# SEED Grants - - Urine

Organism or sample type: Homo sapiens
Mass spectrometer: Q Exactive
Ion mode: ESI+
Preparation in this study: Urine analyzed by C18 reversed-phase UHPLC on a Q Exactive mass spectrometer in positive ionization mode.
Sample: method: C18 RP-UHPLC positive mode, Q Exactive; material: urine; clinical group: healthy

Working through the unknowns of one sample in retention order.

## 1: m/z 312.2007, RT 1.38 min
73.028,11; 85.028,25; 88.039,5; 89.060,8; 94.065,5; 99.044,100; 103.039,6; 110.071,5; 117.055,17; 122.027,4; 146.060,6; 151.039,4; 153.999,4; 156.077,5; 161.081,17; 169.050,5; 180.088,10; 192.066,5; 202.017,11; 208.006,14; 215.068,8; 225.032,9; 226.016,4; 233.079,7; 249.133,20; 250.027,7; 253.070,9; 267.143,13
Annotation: Mass differences fit C2H7N to 267.143. Low-mass fragments fit 110.071 C5H8N3+, 103.039 C4H7O3+, 99.044 C5H7O2+, 94.065 C6H8N+, 89.060 C4H9O2+, 85.028 C4H5O2+, 73.028 C3H5O2+. Tentative formulas, best first: C13H30NO7+ (score 0.09, explains 63%).

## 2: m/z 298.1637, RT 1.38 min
60.081,12 <C3H10N+>; 61.040,24; 73.029,7 <C3H5O2+>; 81.070,6 <C6H9+>; 85.028,26 <C4H5O2+>; 86.032,7; 87.044,9 <C4H7O2+>; 89.060,14 <C4H9O2+>; 99.044,25 <C5H7O2+>; 103.039,21 <C4H7O3+>; 103.075,6 <C5H11O2+>; 105.033,4; 109.065,4 <C7H9O+>; 114.066,4; 117.055,5 <C5H9O3+>; 133.086,4 <C6H13O3+>; 136.062,13; 137.060,35 <C8H9O2+>; 144.102,6 <C7H14NO2+>; 151.039,6 <C8H7O3+>; 155.070,100 <C8H11O3+>; 156.074,4; 161.081,5 <C7H13O4+>; 169.133,5; 205.107,3; 235.118,7; 252.171,5; 298.164,81 <C15H24NO5+ (precursor)>
Annotation: Tentative composition C15H24NO5+. This ion alone may not settle the call.

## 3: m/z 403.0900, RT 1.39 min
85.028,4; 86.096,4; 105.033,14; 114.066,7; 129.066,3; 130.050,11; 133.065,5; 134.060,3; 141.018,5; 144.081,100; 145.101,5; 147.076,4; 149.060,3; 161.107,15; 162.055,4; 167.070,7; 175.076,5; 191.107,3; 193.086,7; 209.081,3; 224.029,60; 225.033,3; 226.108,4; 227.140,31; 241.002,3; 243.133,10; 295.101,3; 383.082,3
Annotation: Low-mass fragments fit 161.107 C10H13N2+, 145.101 C11H13+, 144.081 C10H10N+, 130.050 C5H8NO3+, 114.066 C4H8N3O+.

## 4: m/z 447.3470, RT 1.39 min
70.029,5; 70.065,4; 84.081,7; 85.029,24 <C4H5O2+>; 86.096,4; 99.081,6 <C6H11O+>; 102.055,5; 105.033,22 <C7H5O+>; 114.066,25; 123.081,5 <C8H11O+>; 129.066,4; 130.050,27; 133.065,52 <C9H9O+>; 141.092,7 <C8H13O2+>; 144.081,100; 145.084,6; 147.079,16; 161.107,6; 162.112,4; 168.139,4; 175.075,52 <C11H11O2+>; 186.148,4; 193.086,65 <C11H13O3+>; 204.159,15; 211.097,5 <C11H15O4+>; 227.024,8; 287.160,24; 388.071,4
Annotation: Tentative composition C28H47O4+. This scan alone may not settle the call.

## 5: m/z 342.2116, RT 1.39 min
70.065,14 <C4H8N+>; 85.028,20 <C4H5O2+>; 87.044,20 <C4H7O2+>; 89.060,58 <C4H9O2+>; 103.039,100 <C4H7O3+>; 105.033,14 <C7H5O+>; 114.066,22; 124.076,10 <C7H10NO+>; 131.070,12 <C6H11O3+>; 133.086,37 <C6H13O3+>; 134.027,7; 139.086,14; 142.086,12 <C7H12NO2+>; 144.081,26 <C10H10N+>; 145.084,18; 147.065,11 <C6H11O4+>; 148.039,18 <C8H6NO2+>; 164.070,19 <C9H10NO2+>; 165.074,14; 167.069,7; 167.081,12; 177.112,20 <C8H17O4+>; 240.016,7; 251.149,12 <C11H23O6+ (C3H9NO2 lost)>; 258.026,16; 269.160,15 <C11H25O7+ (C3H7NO lost)>; 283.164,14; 297.154,66 <C12H25O8+ (C2H7N lost)>
Annotation: Tentative composition C14H32NO8+.

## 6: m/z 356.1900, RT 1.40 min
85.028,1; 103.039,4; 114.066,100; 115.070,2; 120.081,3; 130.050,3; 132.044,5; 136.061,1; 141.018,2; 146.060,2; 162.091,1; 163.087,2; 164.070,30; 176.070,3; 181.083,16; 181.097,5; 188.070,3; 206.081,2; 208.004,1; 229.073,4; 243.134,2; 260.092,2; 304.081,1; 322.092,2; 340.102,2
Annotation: Tentative composition C14H30NO9+. This scan alone may not settle the call.

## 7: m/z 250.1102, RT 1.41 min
61.040,3; 69.034,2; 69.070,12 <C5H9+>; 73.029,2; 76.022,10 <C2H6NS+>; 86.060,9 <C4H8NO+>; 86.096,2; 91.054,3; 99.044,10 <C5H7O2+>; 103.039,3; 105.000,2; 105.034,2; 118.032,10 <C4H8NOS+>; 120.048,3; 120.081,3; 121.065,6 <C8H9O+>; 122.027,100 <C3H8NO2S+>; 134.096,2; 137.060,2; 146.027,8 <C5H8NO2S+>; 146.063,2; 149.060,4; 150.984,2; 164.038,55 <C5H10NO3S+ (C5H10O lost)>; 188.074,3; 208.006,6; 225.032,2; 226.016,2
Annotation: C10H20NO4S+; most likely C10H19NO4S as [M+H]+. No structure assigned. Class: Carboxylic acids and derivatives.
Structure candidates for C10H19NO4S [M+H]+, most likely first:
- N-acetylfelinine*, CC(=O)NC(CSC(C)(C)CCO)C(=O)O: 18%
- not listed: 82%

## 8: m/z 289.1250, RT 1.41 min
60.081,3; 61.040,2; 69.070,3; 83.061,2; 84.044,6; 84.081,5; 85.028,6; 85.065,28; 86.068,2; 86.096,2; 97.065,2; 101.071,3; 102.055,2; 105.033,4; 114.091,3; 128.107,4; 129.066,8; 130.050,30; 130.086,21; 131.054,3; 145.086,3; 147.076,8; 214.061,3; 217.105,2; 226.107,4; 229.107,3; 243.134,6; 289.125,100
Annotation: Low-mass fragments fit 145.086 C7H13O3+, 129.066 C5H9N2O2+, 97.065 C6H9O+, 86.096 C5H12N+, 85.065 C5H9O+, 85.028 C4H5O2+, 84.081 C5H10N+, 84.044 C4H6NO+, 83.061 C4H7N2+, 69.070 C5H9+, 60.081 C3H10N+. Commonly read as 85.028 (the acylcarnitine marker), 84.081 (lysine or pipecolate immonium), 84.044 (glutamate or glutamine fragment), though other structures fit.

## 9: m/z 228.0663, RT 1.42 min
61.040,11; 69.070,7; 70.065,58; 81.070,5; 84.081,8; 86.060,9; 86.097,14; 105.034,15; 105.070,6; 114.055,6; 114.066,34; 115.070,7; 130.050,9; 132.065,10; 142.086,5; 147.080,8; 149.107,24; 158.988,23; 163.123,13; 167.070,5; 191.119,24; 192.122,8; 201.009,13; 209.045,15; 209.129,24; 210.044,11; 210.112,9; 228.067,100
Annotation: Tentative composition C8H15NNaO3S+. This ion alone may not settle the call.

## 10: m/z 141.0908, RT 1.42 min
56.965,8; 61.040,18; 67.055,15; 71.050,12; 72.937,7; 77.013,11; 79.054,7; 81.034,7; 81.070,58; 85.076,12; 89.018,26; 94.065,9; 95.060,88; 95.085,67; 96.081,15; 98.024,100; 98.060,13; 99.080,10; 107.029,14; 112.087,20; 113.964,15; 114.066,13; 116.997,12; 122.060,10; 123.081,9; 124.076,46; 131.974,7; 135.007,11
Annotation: C8H13O2+; most likely C8H12O2 as [M+H]+. No structure assigned.

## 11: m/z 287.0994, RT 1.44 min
69.070,2 <C5H9+>; 83.061,3 <C4H7N2+>; 84.044,8 <C4H6NO+>; 85.029,4 <C4H5O2+>; 85.065,18 <C5H9O+>; 95.086,8 <C7H11+>; 99.080,5 <C6H11O+>; 101.071,4 <C4H9N2O+>; 114.091,3 <C6H12NO+>; 123.053,16 <C4H8N2NaO+>; 123.080,6 <C8H11O+>; 129.066,12 <C5H9N2O2+>; 130.050,33 <C5H8NO3+>; 141.091,3 <C8H13O2+>; 142.123,2; 147.076,10 <C5H11N2O3+>; 151.048,8 <C5H8N2NaO2+>; 152.032,8 <C5H7NNaO3+>; 169.058,6 <C5H10N2NaO3+>; 181.134,3; 199.144,4; 226.107,5; 229.107,3; 241.154,2; 242.078,4 <C12H13NNaO3+ (CH3NO lost)>; 243.134,11; 270.073,20 <C13H13NNaO4+ (NH3 lost)>; 287.100,100 <C13H16N2NaO4+ (precursor)>
Annotation: [M+Na]+ of C13H16N2O4; best candidate, uncertain: Phenylacetylglutamine, NC(=O)CCC(NC(=O)Cc1ccccc1)C(=O)O. Class: Carboxylic acids and derivatives.
Structure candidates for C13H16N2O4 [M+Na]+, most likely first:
- Phenylacetylglutamine, NC(=O)CCC(NC(=O)Cc1ccccc1)C(=O)O: 65%
- not listed: 35%

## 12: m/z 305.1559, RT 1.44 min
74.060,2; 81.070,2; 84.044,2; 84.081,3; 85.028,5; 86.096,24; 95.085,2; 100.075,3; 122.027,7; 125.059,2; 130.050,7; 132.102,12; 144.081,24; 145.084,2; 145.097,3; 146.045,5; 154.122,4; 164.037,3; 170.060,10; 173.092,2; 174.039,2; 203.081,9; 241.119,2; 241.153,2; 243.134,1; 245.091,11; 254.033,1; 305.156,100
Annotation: Low-mass fragments fit 125.059 C7H9O2+, 100.075 C5H10NO+, 95.085 C7H11+, 86.096 C5H12N+, 85.028 C4H5O2+, 84.081 C5H10N+, 84.044 C4H6NO+, 81.070 C6H9+, 74.060 C3H8NO+. Commonly read as 86.096 (leucine or isoleucine immonium), though other structures fit.

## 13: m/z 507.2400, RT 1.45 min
69.070,4 <C5H9+>; 83.061,1; 84.044,8 <C4H6NO+>; 91.055,1; 97.065,2; 101.071,5 <C4H9N2O+>; 114.091,7 <C6H12NO+>; 129.066,12 <C5H9N2O2+>; 130.050,64 <C5H8NO3+>; 136.076,4; 144.081,1; 147.076,12 <C5H11N2O3+>; 151.048,2; 152.032,5 <C5H7NNaO3+>; 169.058,5 <C5H10N2NaO3+>; 197.128,3; 198.111,1; 226.107,7 <C11H16NO4+>; 234.022,1; 243.110,1; 243.134,25 <C11H19N2O4+>; 248.090,9 <C11H15NNaO4+>; 254.081,1; 259.075,3; 265.116,100 <C11H18N2NaO4+>; 266.120,7; 267.054,1; 277.085,3
Annotation: Tentative composition C22H36N4NaO8+. Class: Carboxylic acids and derivatives. This ion alone may not settle the call.

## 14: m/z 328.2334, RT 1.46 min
59.050,10 <C3H7O+>; 77.060,1; 85.028,3; 86.096,19; 87.044,11 <C4H7O2+>; 89.060,23 <C4H9O2+>; 99.044,3; 103.039,100 <C4H7O3+>; 103.075,18 <C5H11O2+>; 104.042,3; 107.070,3; 119.070,3; 130.050,4; 133.086,19 <C6H13O3+>; 147.065,11 <C6H11O4+>; 152.071,4; 153.103,2; 163.096,8 <C7H15O4+>; 177.112,5 <C8H17O4+>; 189.052,5; 191.091,7; 198.056,5; 235.117,4; 265.127,16; 269.008,1; 283.175,13 <C12H27O7+ (C2H7N lost)>; 287.100,10; 311.133,1
Annotation: Tentative composition C14H34NO7+. This scan alone may not settle the call.
Structure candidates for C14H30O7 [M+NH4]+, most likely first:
- CCOCCOCCOCCOCCOCCOCCO: 24%
- not listed: 76%

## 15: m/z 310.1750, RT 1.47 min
83.060,3; 84.044,11 <C4H6NO+>; 91.054,7 <C7H7+>; 101.071,3; 102.055,1; 129.066,15 <C5H9N2O2+>; 130.050,100 <C5H8NO3+>; 131.053,3; 136.076,14 <C8H10NO+>; 147.076,11 <C5H11N2O3+>; 219.113,2; 247.107,4 <C13H15N2O3+ (C2H9NO lost)>; 248.091,7; 265.118,17 <C13H17N2O4+ (C2H7N lost)>; 266.121,1
Annotation: Tentative composition C15H24N3O4+. Class: Carboxylic acids and derivatives.
